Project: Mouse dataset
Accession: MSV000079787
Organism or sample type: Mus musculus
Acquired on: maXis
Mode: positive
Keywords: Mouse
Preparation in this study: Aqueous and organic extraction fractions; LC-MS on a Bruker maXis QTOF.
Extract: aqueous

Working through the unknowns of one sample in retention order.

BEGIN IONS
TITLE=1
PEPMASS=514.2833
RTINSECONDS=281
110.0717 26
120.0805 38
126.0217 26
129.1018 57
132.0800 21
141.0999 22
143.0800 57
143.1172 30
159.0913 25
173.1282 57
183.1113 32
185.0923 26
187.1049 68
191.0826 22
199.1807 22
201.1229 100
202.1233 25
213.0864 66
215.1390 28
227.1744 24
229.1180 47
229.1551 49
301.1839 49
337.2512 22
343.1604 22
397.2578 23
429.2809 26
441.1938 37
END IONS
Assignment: Low-mass fragments fit 173.1282 C8H17N2O2+, 159.0913 C10H11N2+, 143.1172 C7H15N2O+, 132.0800 C9H10N+.

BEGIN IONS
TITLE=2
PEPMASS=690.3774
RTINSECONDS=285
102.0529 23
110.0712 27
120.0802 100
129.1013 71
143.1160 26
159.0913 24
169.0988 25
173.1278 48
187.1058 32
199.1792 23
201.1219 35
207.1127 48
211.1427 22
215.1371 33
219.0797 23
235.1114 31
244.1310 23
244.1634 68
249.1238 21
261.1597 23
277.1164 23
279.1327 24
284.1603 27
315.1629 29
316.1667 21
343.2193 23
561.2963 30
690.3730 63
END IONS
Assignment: Low-mass fragments fit 173.1278 C8H17N2O2+, 159.0913 C10H11N2+.

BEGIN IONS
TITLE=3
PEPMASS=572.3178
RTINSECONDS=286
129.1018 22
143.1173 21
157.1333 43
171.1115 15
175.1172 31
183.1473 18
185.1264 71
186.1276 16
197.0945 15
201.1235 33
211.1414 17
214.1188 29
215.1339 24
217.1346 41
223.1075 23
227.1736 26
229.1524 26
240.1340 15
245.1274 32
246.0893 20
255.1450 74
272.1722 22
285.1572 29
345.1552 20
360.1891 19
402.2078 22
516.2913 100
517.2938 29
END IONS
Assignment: Low-mass fragments fit 157.1333 C8H17N2O+, 143.1173 C7H15N2O+.

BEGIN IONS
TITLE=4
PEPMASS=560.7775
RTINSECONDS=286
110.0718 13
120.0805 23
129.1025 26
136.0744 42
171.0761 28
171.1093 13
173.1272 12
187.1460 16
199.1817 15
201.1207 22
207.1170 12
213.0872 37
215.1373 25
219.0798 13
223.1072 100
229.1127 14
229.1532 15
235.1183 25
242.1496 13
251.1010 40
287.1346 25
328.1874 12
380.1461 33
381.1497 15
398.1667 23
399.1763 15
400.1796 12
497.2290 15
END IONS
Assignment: Low-mass fragments fit 171.0761 C7H11N2O3+.

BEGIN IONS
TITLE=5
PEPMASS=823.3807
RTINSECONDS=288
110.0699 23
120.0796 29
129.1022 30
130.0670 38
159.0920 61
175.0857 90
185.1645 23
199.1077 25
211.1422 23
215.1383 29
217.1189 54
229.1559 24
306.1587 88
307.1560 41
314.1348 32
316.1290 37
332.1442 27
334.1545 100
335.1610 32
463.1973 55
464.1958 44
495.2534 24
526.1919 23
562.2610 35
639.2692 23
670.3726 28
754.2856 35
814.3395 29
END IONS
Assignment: Unknown.

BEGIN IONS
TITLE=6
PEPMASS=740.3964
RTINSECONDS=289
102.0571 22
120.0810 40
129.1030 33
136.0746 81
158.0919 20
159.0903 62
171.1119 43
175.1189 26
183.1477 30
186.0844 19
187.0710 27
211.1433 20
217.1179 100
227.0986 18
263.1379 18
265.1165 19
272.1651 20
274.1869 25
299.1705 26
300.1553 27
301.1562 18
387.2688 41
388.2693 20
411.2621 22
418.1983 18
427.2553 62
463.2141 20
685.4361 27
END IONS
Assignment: Low-mass fragments fit 171.1119 C8H15N2O2+, 158.0919 C6H12N3O2+.

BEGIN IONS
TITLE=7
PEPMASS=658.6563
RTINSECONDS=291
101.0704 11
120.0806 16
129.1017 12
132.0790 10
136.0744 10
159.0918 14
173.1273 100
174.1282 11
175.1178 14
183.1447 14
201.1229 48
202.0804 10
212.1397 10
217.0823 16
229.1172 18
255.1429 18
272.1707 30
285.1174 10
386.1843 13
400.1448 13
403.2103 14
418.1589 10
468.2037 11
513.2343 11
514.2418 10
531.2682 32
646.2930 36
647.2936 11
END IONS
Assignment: Low-mass fragments fit 101.0704 C4H9N2O+.

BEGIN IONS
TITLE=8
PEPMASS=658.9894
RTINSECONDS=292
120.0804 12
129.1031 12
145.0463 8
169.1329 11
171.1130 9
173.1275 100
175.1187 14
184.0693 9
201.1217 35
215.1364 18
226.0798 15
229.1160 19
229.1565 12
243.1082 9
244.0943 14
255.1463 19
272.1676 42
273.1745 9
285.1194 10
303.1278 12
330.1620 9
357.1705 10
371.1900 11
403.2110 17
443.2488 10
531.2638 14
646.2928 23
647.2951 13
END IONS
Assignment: Low-mass fragments fit 173.1275 C8H17N2O2+, 169.1329 C9H17N2O+.

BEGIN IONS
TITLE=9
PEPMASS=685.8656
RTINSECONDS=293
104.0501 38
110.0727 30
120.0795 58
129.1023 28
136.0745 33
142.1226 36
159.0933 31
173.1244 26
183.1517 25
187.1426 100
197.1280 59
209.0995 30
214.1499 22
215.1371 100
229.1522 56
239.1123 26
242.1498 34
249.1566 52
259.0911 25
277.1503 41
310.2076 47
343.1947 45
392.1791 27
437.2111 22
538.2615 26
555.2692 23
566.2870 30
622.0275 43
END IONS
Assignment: Low-mass fragments fit 142.1226 C8H16NO+.

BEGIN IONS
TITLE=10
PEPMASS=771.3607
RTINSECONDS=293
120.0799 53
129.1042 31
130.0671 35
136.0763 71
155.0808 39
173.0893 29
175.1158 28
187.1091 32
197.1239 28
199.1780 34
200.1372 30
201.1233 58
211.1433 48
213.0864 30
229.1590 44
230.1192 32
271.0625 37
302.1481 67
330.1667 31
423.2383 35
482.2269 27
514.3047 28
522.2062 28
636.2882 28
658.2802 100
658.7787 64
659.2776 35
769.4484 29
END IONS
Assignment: Low-mass fragments fit 155.0808 C7H11N2O2+.

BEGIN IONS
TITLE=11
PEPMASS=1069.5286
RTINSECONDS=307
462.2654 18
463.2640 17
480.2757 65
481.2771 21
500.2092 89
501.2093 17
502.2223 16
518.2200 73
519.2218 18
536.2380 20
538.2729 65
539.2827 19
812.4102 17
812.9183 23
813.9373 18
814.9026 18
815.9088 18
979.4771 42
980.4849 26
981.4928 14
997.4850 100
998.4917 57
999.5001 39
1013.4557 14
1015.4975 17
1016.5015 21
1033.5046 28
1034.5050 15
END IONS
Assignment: Precursor loses 2 H2O to 1033.5046, 3 H2O to 1015.4975.

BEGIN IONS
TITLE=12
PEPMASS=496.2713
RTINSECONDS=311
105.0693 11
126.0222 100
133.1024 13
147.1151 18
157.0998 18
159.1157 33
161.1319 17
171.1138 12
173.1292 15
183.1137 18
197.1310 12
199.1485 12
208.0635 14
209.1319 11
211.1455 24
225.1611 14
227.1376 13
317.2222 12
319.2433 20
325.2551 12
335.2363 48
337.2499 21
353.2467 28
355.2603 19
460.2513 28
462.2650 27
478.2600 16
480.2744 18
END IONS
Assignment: Likely formula C26H41NO6S ([M+H]+, ion C26H42NO6S+). Estimated probability 0.77.
Peaks:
- 105.0693 C8H9+
- 126.0222 C2H8NO3S+
- 157.0998 C12H13+
- 159.1157 C12H15+
- 161.1319 C12H17+
- 197.1310 C15H17+
- 208.0635 C7H14NO4S+
- 209.1319 C16H17+
- 319.2433 C21H35S+
- 325.2551 C20H37OS+
- 335.2363 C24H31O+
- 337.2499 C24H33O+
- 353.2467 C24H33O2+
- 355.2603 C24H35O2+
- 460.2513 C26H38NO4S+
- 478.2600 C26H40NO5S+

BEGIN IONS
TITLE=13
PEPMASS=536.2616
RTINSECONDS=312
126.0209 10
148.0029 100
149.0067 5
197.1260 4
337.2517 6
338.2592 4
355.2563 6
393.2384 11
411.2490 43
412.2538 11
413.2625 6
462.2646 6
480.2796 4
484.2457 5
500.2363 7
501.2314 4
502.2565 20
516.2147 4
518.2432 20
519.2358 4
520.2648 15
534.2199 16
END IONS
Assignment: Likely formula C26H43NO7S ([M+Na]+, ion C26H43NNaO7S+). This scan alone may not settle the call. Estimated probability 0.73.
Peaks:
- 126.0209 C2H8NO3S+
- 411.2490 C24H36NaO4+
- 519.2358 C26H40NaO7S+
Structure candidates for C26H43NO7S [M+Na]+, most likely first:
- 7-oxo-taurodeoxycholate, CC(CCC(=O)NCCS(=O)(=O)O)C1CCC2C3C(=O)CC4CC(O)CCC4(C)C3CC(O)C12C, p=0.17
- CC(CCC(=O)NCCS(=O)(=O)O)C1CCC2C3C(=O)C(O)C4CC(O)CCC4(C)C3CCC12C (in silico), p=0.05
- none of these, p=0.78

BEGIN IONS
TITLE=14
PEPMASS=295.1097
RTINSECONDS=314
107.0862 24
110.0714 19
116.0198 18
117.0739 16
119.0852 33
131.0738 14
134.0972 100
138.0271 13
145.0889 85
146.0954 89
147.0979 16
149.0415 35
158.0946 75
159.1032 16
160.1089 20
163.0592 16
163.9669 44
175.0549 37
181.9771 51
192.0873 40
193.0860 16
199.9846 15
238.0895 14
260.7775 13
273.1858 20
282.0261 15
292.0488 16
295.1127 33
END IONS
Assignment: Low-mass fragments fit 146.0954 C10H12N+, 119.0852 C9H11+.

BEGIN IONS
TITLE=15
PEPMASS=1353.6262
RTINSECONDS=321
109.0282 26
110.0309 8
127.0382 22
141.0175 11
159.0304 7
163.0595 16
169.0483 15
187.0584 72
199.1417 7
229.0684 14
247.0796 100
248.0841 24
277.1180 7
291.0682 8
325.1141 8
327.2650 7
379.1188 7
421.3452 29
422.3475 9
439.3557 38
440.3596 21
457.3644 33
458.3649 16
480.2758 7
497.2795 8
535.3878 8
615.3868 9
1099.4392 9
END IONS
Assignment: Likely formula C63H100O31 ([M+H]+, ion C63H101O31+). Estimated probability 0.85.
Peaks:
- 109.0282 C6H5O2+
- 127.0382 C6H7O3+
- 141.0175 C6H5O4+
- 163.0595 C6H11O5+
- 169.0483 C8H9O4+
- 187.0584 C8H11O5+
- 247.0796 C10H15O7+
- 421.3452 C30H45O+
- 439.3557 C30H47O2+
- 457.3644 C30H49O3+
- 1099.4392 C48H75O28+
Structure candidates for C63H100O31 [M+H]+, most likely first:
- CC(=O)OCC1OC(OC2C(O)COC(OC3C(O)C(C)(C)CC4C5=CCC6C7(C)CCC(OC8OC(C(=O)O)C(O)C(O)C8OC8OC(CO)C(O)C(O)C8OC8OC(CO)C(O)C(O)C8O)C(C)(CO)C7CCC6(C)C5(C)CCC43C)C2O)C(O)C(O)C1OC(C)=O (in silico), p=0.07
- CC(=O)OCC1OC(OC2C(O)COC(OC3C(O)C(C)(C)CC4C5=CCC6C7(C)CCC(OC8OC(C(=O)O)C(O)C(O)C8OC8OC(CO)C(O)C(O)C8OC8OC(CO)C(O)C(O)C8O)C(C)(CO)C7CCC6(C)C5(C)CCC43C)C2O)C(O)C(OC(C)=O)C1O (in silico), p=0.05
- none of these, p=0.88

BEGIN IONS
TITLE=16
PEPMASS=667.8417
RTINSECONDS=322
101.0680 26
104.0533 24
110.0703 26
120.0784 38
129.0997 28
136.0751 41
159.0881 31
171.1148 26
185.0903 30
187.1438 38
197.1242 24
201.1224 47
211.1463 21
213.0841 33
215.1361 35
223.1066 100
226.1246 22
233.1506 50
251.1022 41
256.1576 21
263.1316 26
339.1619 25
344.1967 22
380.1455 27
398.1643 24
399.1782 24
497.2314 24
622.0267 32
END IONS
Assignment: Low-mass fragments fit 136.0751 C8H10NO+, 110.0703 C5H8N3+.

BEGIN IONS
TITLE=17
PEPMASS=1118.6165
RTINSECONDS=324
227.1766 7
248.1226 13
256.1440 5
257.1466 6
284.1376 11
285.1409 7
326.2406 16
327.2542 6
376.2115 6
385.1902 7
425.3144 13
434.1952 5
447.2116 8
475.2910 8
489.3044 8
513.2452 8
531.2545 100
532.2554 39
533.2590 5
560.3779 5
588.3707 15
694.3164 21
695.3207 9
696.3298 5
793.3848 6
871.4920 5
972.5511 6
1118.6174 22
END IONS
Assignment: Best ion formula, uncertain: C56H84N11O13+. Some main peaks are unassigned, so the spectrum may be mixed.

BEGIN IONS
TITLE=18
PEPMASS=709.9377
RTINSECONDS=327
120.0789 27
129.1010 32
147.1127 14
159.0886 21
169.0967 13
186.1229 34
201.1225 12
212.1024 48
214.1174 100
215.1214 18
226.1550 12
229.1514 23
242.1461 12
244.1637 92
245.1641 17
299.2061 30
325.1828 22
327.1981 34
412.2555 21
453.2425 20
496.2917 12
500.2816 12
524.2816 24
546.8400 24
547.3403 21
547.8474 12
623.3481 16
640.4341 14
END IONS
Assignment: Low-mass fragments fit 169.0967 C8H13N2O2+, 147.1127 C6H15N2O2+.

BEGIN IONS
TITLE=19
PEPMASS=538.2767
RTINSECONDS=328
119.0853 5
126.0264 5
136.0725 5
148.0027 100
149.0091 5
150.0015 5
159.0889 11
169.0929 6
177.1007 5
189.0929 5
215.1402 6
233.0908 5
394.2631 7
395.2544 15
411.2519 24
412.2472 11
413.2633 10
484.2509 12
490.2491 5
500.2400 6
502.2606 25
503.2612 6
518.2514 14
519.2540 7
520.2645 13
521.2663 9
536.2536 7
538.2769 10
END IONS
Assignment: [M+Na]+ of C26H45NO7S; probably Taurocholic acid, CC(CCC(=O)NCCS(=O)(=O)O)C1CCC2C3C(O)CC4CC(O)CCC4(C)C3CC(O)C12C or a near isomer. Likely class: Steroids and steroid derivatives. Estimated probability 0.75.
Peaks:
- 119.0853 C9H11+
- 136.0725 C6H11NNaO+
- 189.0929 C9H17O2S+
- 215.1402 C13H20NaO+
- 411.2519 C21H40NaO4S+
- 413.2633 C24H38NaO4+
- 538.2769 C26H45NNaO7S+ (precursor)
Structure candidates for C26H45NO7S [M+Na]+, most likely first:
- taurohyocholic acid, CC(CCC(=O)NCCS(=O)(=O)O)C1CCC2C3C(O)C(O)C4CC(O)CCC4(C)C3CCC12C, p=0.16
- Taurocholic acid, CC(CCC(=O)NCCS(=O)(=O)O)C1CCC2C3C(O)CC4CC(O)CCC4(C)C3CC(O)C12C, p=0.12
- CC(CCC(=O)NCCS(=O)(=O)O)C1CCC2C3CC(O)C4CC(O)CCC4(C)C3CC(O)C12C, p=0.04
- CC(CCC(=O)NCCS(=O)(=O)O)C1CCC2C3C(O)CC4CC(O)CCC4(C)C3C(O)CC12C, p=0.03
- none of these, p=0.65
